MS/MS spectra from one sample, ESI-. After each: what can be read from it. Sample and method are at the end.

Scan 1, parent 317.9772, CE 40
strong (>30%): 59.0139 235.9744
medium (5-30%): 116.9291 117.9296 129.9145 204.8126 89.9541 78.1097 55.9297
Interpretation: Reads as inorganic or metal-containing ion. Confidence 0.80. Elutes at 181 s.

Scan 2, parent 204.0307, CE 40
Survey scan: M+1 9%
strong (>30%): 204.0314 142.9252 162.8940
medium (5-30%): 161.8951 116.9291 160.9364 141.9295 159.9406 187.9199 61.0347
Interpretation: Reads as inorganic or metal-containing ion. Confidence 0.80. Elutes at 182 s.

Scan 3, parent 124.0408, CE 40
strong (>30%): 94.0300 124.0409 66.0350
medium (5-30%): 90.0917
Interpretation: Ion C6H6NO2-, likely [M-H]- of C6H7NO2; structure open. Confidence 0.89. Elutes at 183 s.
Chance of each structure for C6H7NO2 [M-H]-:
- 5-(hydroxymethyl)-1H-pyrrole-2-carbaldehyde, O=Cc1ccc(CO)[nH]1 (12%)
- 2-hydroxy-1-(1H-pyrrol-2-yl)ethanone, O=C(CO)c1ccc[nH]1 (in silico) (6%)
- 6-(hydroxymethyl)pyridin-3-ol, OCc1ccc(O)cn1 (5%)
- other (77%)

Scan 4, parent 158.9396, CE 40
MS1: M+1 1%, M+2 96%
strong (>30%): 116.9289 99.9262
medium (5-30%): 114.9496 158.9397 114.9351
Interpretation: Reads as inorganic or metal-containing ion. Confidence 0.80. Elutes at 183 s.

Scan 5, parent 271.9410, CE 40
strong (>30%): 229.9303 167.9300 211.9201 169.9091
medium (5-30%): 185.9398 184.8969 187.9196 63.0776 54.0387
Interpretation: Reads as inorganic or metal-containing ion. Confidence 0.80. Elutes at 183 s.

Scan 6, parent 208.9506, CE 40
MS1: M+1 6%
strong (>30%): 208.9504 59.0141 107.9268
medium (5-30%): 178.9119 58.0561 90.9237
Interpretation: Reads as inorganic or metal-containing ion. Confidence 0.80. Elutes at 184 s.

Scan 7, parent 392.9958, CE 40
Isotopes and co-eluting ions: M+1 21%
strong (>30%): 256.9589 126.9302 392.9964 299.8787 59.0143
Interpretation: Reads as inorganic or metal-containing ion. Confidence 0.80. Elutes at 184 s.

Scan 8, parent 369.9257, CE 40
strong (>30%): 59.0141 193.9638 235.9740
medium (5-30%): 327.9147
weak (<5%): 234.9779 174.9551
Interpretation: Reads as inorganic or metal-containing ion. Confidence 0.80. Elutes at 186 s.

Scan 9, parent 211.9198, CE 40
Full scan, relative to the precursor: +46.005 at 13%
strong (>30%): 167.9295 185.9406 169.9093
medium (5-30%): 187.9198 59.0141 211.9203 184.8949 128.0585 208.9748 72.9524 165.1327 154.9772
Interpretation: Reads as inorganic or metal-containing ion. Confidence 0.80. Elutes at 187 s.

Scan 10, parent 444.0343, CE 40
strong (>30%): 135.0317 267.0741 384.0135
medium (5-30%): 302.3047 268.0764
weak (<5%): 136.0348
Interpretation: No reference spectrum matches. No formula scored well. Losses from the precursor: C2H4O2 to 384.0135. Elutes at 188 s.

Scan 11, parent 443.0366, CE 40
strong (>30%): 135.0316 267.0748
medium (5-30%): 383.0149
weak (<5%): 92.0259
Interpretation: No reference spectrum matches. No formula scored well. Losses from the precursor: C2H4O2 to 383.0149. Elutes at 188 s.

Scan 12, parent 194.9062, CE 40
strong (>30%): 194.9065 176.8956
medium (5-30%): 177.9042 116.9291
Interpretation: Reads as inorganic or metal-containing ion. Confidence 0.80. Elutes at 190 s.

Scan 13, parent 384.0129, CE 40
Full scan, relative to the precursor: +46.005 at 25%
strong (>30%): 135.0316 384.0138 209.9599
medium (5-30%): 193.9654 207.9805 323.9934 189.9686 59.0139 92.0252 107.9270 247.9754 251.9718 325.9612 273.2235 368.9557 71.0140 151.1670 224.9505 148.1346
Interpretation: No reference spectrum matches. No formula scored well. Losses from the precursor: C6H8O6 to 207.9805. Elutes at 191 s.

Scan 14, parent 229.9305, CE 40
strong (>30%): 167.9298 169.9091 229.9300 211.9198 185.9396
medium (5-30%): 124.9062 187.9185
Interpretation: Reads as inorganic or metal-containing ion. Confidence 0.80. Elutes at 191 s.

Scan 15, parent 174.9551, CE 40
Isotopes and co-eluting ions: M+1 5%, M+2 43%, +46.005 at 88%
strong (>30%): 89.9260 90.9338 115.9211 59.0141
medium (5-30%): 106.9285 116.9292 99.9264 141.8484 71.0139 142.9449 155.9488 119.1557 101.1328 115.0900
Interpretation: Reads as inorganic or metal-containing ion. Confidence 0.80. Elutes at 191 s.

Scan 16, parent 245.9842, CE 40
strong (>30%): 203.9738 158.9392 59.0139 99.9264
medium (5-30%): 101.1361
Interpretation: Reads as inorganic or metal-containing ion. Confidence 0.80. Elutes at 191 s.

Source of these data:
Sample origin: Mus musculus
Instrument: Thermo Q Exactive HF hybrid Orbitrap
Study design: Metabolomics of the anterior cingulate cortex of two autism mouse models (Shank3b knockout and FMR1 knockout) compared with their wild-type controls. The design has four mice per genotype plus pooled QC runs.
Sample: material: anterior cingulate cortex; strain: C57 (wild-type control for Shank3b); genotype: wild type; sample source: Anterior Cingulate Cortex; chromatography: Reversed phase; Thermo Hypersil GOLD aQ (100 x 2.1mm,1.9um)
Dataset: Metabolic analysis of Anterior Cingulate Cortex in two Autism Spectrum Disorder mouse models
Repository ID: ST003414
